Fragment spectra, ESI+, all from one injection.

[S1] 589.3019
strong (>30%): 180.102 [C10H14NO2+] 299.139 [C17H19N2O3+]
medium (5-30%): 181.105 297.122 [C17H17N2O3+] 300.141 301.151 303.169 [C17H23N2O3+] 464.218 465.223 [C28H33O6+]
weak (<5%): 304.169
Result: [M+H]+ of C33H40N4O6; a weak lead is C=CC1=C(C)C(Cc2[nH]c(Cc3[nH]c(C=C4NC(=O)C(C)=C4CC)c(C)c3CCC(=O)O)c(CCC(=O)O)c2C)NC1=O or something close to it. Likely class: Tetrapyrroles and derivatives. Observed at 602 s.

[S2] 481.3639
strong (>30%): 121.099 123.116 [C9H15+] 163.148 [C12H19+] 175.149 201.162 [C15H21+] 203.178 [C15H23+] 247.206 [C17H27O+] 423.362 [C30H47O+ loss of H3NaO2] 441.374 [C30H49O2+ loss of HNaO] 481.364 [C30H50NaO3+ (precursor)]
Result: C30H50NaO3+; most likely C30H50O3 as [M+Na]+. No structure assigned. This scan alone may not settle the call. Observed at 627 s.

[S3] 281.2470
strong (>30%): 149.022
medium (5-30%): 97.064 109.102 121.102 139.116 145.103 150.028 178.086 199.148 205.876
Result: Ion formula probably C18H33O2+. Much of the strong signal is not assigned to this ion. Observed at 630 s.

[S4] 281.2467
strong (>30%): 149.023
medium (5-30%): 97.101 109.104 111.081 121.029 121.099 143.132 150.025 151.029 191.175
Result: Ion formula probably C18H33O2+. Much of the strong signal is not assigned to this ion. Observed at 633 s.

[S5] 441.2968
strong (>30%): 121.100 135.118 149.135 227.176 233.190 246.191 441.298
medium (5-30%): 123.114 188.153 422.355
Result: Ion formula probably C28H41O4+. This spectrum alone may not be enough to confirm it. Much of the strong signal is not assigned to this ion. Observed at 645 s.

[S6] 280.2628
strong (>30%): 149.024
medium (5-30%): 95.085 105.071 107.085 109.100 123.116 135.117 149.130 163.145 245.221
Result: Ion formula probably C18H34NO+. Much of the strong signal is not assigned to this ion. Observed at 646 s.

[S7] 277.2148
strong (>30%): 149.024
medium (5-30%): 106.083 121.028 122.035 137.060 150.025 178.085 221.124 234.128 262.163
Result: Ion formula probably C18H29O2+. This scan alone may not settle the call. Much of the strong signal is not assigned to this ion. Observed at 680 s.

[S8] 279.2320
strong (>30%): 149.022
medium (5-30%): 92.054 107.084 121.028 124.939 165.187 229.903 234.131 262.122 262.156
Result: Ion formula probably C18H31O2+. Much of the strong signal is not assigned to this ion. Observed at 710 s.

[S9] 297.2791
strong (>30%): 95.085 [C7H11+] 107.085 [C8H11+] 111.081 [C7H11O+] 121.101 [C9H13+] 135.117 [C10H15+] 149.132 [C11H17+] 163.147 [C12H19+] 177.163 191.178 247.242 [C18H31+ loss of CH6O2]
Result: A weak lead: FA 18:1 methyl ester, C19H36O2, [M+H]+. Observed at 714 s.

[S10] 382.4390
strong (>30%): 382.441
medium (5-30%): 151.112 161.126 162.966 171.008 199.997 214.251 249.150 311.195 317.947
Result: Ion formula probably C26H56N+. This scan alone may not settle the call. Observed at 727 s.

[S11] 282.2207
strong (>30%): 134.096 [C9H12N+] 282.221 [C20H28N+ (precursor)]
medium (5-30%): 135.099 149.023 210.125 211.134 224.143 [C16H18N+ loss of C4H10]
weak (<5%): 168.138 210.978 244.237
Result: Likely DBDPA, CC(C)(C)c1ccc(Nc2ccc(C(C)(C)C)cc2)cc1 or a close isomer (C20H27N, [M+H]+). Likely class: Benzene and substituted derivatives. Observed at 733 s.
Possible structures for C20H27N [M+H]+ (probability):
  0.47 DBDPA, CC(C)(C)c1ccc(Nc2ccc(C(C)(C)C)cc2)cc1
  0.27 N-phenyl-4-(2,4,4-trimethylpentan-2-yl)aniline, CC(C)(C)CC(C)(C)c1ccc(Nc2ccccc2)cc1
  0.26 none of these

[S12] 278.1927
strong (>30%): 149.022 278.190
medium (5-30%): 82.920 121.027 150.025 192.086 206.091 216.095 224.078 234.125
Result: Formula: undetermined. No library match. Observed at 764 s.

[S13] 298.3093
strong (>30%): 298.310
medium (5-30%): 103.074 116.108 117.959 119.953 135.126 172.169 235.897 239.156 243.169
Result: Ion formula probably C19H40NO+. Observed at 771 s.

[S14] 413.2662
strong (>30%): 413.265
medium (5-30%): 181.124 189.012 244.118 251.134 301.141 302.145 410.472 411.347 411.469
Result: Ion formula probably C24H38NaO4+. Much of the strong signal is not assigned to this ion. Observed at 803 s.

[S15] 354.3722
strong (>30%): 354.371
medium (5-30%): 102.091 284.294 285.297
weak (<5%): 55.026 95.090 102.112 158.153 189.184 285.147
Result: [M+H]+ of C23H47NO; a weak lead is N-undecyldodecanamide, CCCCCCCCCCCNC(=O)CCCCCCCCCCC or something close to it. Observed at 829 s.

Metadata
Organisms in the study include: Homo sapiens, Rattus norvegicus
Acquired on: maXis
Preparation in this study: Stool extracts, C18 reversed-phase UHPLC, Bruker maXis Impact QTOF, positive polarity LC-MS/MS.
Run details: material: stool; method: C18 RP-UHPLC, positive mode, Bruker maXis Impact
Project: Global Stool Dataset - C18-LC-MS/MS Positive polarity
Tags: Stool
